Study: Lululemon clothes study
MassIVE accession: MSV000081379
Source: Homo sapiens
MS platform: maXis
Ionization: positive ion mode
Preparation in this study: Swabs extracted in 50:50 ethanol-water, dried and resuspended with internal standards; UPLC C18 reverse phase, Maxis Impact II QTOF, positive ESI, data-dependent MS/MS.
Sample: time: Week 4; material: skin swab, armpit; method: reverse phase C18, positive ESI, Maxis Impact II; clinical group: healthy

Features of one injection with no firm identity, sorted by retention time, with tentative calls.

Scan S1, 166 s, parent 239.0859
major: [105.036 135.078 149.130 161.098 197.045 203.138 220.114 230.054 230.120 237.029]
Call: Tentative composition C10H16NaO5+. This ion alone may not settle the call. Much of the strong signal is not assigned to this ion.

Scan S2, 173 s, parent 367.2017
major: [236.138]
moderate: [123.043 [C7H7O2+] 127.885 161.059 [C10H9O2+] 181.054 218.131 233.081 237.146 [C14H21O3+ (loss of C8H6N2)] 365.141 365.192]
Call: Tentative composition C22H27N2O3+.

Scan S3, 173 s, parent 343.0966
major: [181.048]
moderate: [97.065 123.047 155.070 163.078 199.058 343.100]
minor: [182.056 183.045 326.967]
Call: Tentative formulas, best first: C14H19N2O6S+, score 0.12.

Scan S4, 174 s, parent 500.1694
major: [181.049 [C9H9O4+]]
moderate: [167.108 [C10H15O2+] 191.078 191.143 [C13H19O+] 209.150 303.064 307.148 371.210 373.014 498.242]
Call: Tentative composition C22H30NO12+. This scan alone may not settle the call.

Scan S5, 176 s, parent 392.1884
major: [260.148 392.190 [C18H26N5O5+ (precursor)]]
moderate: [99.043 [C5H7O2+] 137.048 191.028 208.006 219.103 [C13H15O3+ (loss of C5H11N5O2)] 260.090 261.148 292.241]
Call: C18H26N5O5+; most likely C18H25N5O5 as [M+H]+. No structure assigned. Likely class: Purine nucleosides. This scan alone may not settle the call.
Possible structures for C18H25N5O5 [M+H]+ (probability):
  CCCCCC(O)c1cnc2c3ncn(C4OC(CO)C(O)C4O)c3ncn12 (in silico) (0.16)
  CCCCCC(O)C#Cc1nc(N)c2ncn(C3OC(CO)C(O)C3O)c2n1 (0.09)
  other (0.75)

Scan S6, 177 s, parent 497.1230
major: [181.048 [C9H9O4+]]
moderate: [155.066 199.062 [C9H11O5+] 343.106 [C15H19O9+ (loss of C7H6O4)]]
minor: [153.054 [C8H9O3+] 182.053 234.028 250.891 325.090 [C15H17O8+ (loss of C7H8O5)] 495.179]
Call: [M+H]+ of C22H24O13; a weak lead is COc1cc(C(=O)OCC2OC(Oc3cc(C(=O)O)ccc3O)C(O)C(O)C2O)cc(OC)c1O or something close to it. Likely class: Tannins. This scan alone may not settle the call.

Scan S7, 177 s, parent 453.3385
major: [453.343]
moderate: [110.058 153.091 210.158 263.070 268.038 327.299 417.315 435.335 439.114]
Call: Tentative composition C24H45N4O4+. This scan alone may not settle the call.

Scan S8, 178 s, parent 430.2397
major: [216.121 [C10H18NO4+] 430.246 [C21H36NO8+ (precursor)]]
moderate: [91.052 123.115 159.063 175.047 217.125 235.068 291.160 366.226 [C20H32NO5+ (loss of CH2O2 + H2O)]]
Call: Tentatively COC(=O)CCC(=O)OCCN1C(C)(C)CC(OC(=O)CCC(=O)OC)CC1(C)C (C21H35NO8, [M+H]+). This scan alone may not settle the call.
Possible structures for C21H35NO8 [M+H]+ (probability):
  COC(=O)CCC(=O)OCCN1C(C)(C)CC(OC(=O)CCC(=O)OC)CC1(C)C (0.58)
  other (0.42)

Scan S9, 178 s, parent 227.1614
major: [127.113 [C8H15O+ (loss of C5H8O2)] 209.153 [C13H21O2+ (loss of H2O)] 227.162 [C13H23O3+ (precursor)]]
moderate: [109.100 [C8H13+ (loss of C5H10O3)] 127.083 162.044 163.149 [C12H19+ (loss of CH2O2 + H2O)] 193.200 205.055 210.154]
Call: C13H23O3+; most likely C13H22O3 as [M+H]+. No structure assigned. This scan alone may not settle the call.

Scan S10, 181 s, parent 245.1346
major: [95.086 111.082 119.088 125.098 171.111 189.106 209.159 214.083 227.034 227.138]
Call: Mass differences fit HCl to 209.159. Small ions: 125.098 C8H13O+, 95.086 C7H11+.

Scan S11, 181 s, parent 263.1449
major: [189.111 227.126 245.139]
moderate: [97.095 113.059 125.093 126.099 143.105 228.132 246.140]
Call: Mass differences fit 2 H2O to 227.126.

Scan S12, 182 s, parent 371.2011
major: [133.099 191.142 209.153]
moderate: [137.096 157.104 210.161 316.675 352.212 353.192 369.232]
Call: Mass differences fit H2O to 353.192.

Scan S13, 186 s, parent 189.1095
major: [189.111 [C9H17O4+ (precursor)]]
moderate: [125.095 [C8H13O+ (loss of CH2O2 + H2O)] 171.101 [C9H15O3+ (loss of H2O)]]
minor: [97.100 [C7H13+ (loss of C2H4O4)] 108.092 109.068 126.108 143.108 [C8H15O2+ (loss of CH2O2)] 159.079 172.111]
Call: Tentatively Azelaic acid, O=C(O)CCCCCCCC(=O)O (C9H16O4, [M+H]+). Likely class: Fatty Acyls.
Possible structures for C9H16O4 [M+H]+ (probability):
  Azelaic acid, O=C(O)CCCCCCCC(=O)O (0.65)
  other (0.35)

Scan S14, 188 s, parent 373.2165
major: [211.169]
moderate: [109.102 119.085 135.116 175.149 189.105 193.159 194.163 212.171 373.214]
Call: Tentative composition C19H31O7+. What was isolated is the M+2 isotope of that ion.

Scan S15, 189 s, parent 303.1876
major: [130.050 [C5H8NO3+ (loss of C9H19NO2)] 139.111 [C9H15O+ (loss of C5H12N2O4)] 147.078 [C5H11N2O3+ (loss of C9H16O2)] 156.137 [C9H18NO+ (loss of C5H9NO4)] 267.157 268.155 [C14H22NO4+ (loss of H2O + NH3)]]
moderate: [224.037 237.102 285.184 [C14H25N2O4+ (loss of H2O)] 301.246]
Call: C14H27N2O5+; most likely C14H26N2O5 as [M+H]+. No structure assigned. Likely class: Carboxylic acids and derivatives. This scan alone may not settle the call.
Possible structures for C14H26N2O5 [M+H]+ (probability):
  3-hydroxynonanoyl glutamine, CCCCCCC(O)CC(=O)NC(CCC(N)=O)C(=O)O (in silico) (0.11)
  CCCCCC(C)(O)CC(=O)NC(CCC(N)=O)C(=O)O (0.04)
  other (0.85)

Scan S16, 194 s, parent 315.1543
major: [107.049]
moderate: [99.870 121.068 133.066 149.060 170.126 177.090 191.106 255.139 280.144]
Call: Tentative formulas, best first: C14H23N2O6+, score 0.11.

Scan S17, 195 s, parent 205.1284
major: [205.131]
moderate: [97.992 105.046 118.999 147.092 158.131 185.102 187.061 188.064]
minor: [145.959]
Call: Tentative composition C10H18N2NaO+. This scan alone may not settle the call.

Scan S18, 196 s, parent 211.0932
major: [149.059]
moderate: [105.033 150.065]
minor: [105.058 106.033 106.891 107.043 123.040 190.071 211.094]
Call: No annotation.

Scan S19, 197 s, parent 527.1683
major: [181.049 [C9H9O4+]]
moderate: [185.081 [C9H13O4+] 199.060 [C9H11O5+] 343.104 [C15H19O9+ (loss of C9H12O4)]]
minor: [153.054 [C8H9O3+] 181.115 186.083 200.059 325.094 [C15H17O8+] 326.099]
Call: [M+H]+ of C24H30O13; a weak lead is COc1cc(C(=O)OCC2OC(Oc3cc(OC)c(OC)c(OC)c3)C(O)C(O)C2O)cc(OC)c1O or something close to it. Likely class: Tannins.
Possible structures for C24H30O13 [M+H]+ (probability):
  COc1cc(C(=O)OCC2OC(Oc3cc(OC)c(OC)c(OC)c3)C(O)C(O)C2O)cc(OC)c1O (0.12)
  COc1cc(OC)c(OC2OC(COC(=O)c3cc(OC)c(O)c(OC)c3)C(O)C(O)C2O)c(OC)c1 (in silico) (0.04)
  other (0.84)

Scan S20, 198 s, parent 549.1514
major: [181.051 [C9H9O4+] 337.104 [C18H18NaO5+] 549.158 [C24H30NaO13+ (precursor)]]
moderate: [170.115 199.026 [C8H7O6+] 233.077 [C11H14NaO4+] 255.149 337.157 357.227 387.044]
Call: C24H30NaO13+; most likely C24H30O13 as [M+Na]+. No structure assigned. This ion alone may not settle the call.

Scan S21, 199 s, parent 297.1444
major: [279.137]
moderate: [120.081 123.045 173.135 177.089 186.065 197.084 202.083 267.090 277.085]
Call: Tentative formulas, best first: C14H21N2O5+, score 0.37.

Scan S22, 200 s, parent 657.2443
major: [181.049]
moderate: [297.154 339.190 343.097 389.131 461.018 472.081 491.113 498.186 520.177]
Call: No annotation.

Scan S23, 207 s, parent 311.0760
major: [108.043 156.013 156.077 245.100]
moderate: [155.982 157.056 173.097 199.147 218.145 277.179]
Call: Unknown.

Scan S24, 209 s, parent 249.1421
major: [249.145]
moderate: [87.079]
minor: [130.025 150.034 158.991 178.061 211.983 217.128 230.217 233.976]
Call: No annotation.

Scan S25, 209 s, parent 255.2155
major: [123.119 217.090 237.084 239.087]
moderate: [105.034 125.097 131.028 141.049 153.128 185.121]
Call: Not annotated.

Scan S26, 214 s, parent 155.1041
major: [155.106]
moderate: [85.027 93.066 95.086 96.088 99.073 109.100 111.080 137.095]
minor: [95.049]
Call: Mass differences fit H2O to 137.095, CH2O2 to 109.100. Tentative formulas, best first: C7H16NaO2+, score 0.13.

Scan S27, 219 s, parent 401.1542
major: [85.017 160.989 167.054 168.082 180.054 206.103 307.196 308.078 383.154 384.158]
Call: Tentative composition C22H25O7+. This scan alone may not settle the call. Much of the strong signal is not assigned to this ion.

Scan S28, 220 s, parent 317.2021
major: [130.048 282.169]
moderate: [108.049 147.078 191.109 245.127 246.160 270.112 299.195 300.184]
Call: No confident match or formula.

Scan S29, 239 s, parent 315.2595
major: [212.201 [C13H26NO+ (loss of C4H9NO2)]]
moderate: [213.203 315.264 [C17H35N2O3+ (precursor)]]
minor: [104.070 149.060 155.141 [C10H19O+ (loss of C7H16N2O2)] 210.772 214.210 281.118 307.158]
Call: Tentatively 2-[3-(decanoylamino)propyl-dimethylazaniumyl]acetate, CCCCCCCCCC(=O)NCCC[N+](C)(C)CC(=O)[O-] (C17H34N2O3, [M+H]+).
Possible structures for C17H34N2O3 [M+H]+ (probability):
  2-[3-(decanoylamino)propyl-dimethylazaniumyl]acetate, CCCCCCCCCC(=O)NCCC[N+](C)(C)CC(=O)[O-] (0.52)
  other (0.48)

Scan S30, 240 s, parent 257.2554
major: [212.201 [C13H26NO+ (loss of C2H7N)] 257.258 [C15H33N2O+ (precursor)]]
moderate: [213.203]
minor: [81.071 [C6H9+ (loss of C9H24N2O)] 84.080 [C5H10N+ (loss of C10H23NO)] 103.122 [C5H15N2+ (loss of C10H18O)] 108.088 163.078 189.158 236.095]
Call: Tentative composition C15H33N2O+.
Possible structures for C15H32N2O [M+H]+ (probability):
  N-[3-(ethylamino)propyl]decanamide, CCCCCCCCCC(=O)NCCCNCC (0.05)
  N-[3-(dimethylamino)propyl]decanamide, CCCCCCCCCC(=O)NCCCN(C)C (0.04)
  N-[2-(dimethylamino)ethyl]undecanamide, CCCCCCCCCCC(=O)NCCN(C)C (0.04)
  other (0.87)

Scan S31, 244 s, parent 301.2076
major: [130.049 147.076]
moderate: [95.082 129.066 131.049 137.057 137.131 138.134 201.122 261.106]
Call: No annotation.

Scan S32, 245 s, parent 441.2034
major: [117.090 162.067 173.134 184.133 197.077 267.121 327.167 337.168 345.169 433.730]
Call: Tentative composition C20H34NaO9+. This ion alone may not settle the call.

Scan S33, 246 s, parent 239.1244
major: [163.075 [C10H11O2+ (loss of C3H8O2)]]
moderate: [105.033 [C7H5O+ (loss of C6H14O3)] 138.010 164.079 237.032]
minor: [106.042 117.090 [C6H13O2+ (loss of C7H6O2)] 163.104 199.032 231.064]
Call: C13H19O4+; most likely C13H18O4 as [M+H]+. No structure assigned. Likely class: Benzene and substituted derivatives. This scan alone may not settle the call.
Possible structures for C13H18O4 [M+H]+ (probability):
  1-(2-hydroxypropoxy)propan-2-yl benzoate, CC(O)COCC(C)OC(=O)c1ccccc1 (0.29)
  3-(3-hydroxypropoxy)propyl benzoate, O=C(OCCCOCCCO)c1ccccc1 (0.10)
  2-(2-hydroxypropoxy)propyl benzoate, CC(O)COC(C)COC(=O)c1ccccc1 (0.05)
  1-(1-hydroxypropan-2-yloxy)propan-2-yl benzoate, CC(CO)OCC(C)OC(=O)c1ccccc1 (0.05)
  2-(1-hydroxypropan-2-yloxy)propyl benzoate, CC(CO)OC(C)COC(=O)c1ccccc1 (0.03)
  other (0.48)

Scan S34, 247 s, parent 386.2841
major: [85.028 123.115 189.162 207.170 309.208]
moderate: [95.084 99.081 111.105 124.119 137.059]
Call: Not annotated.
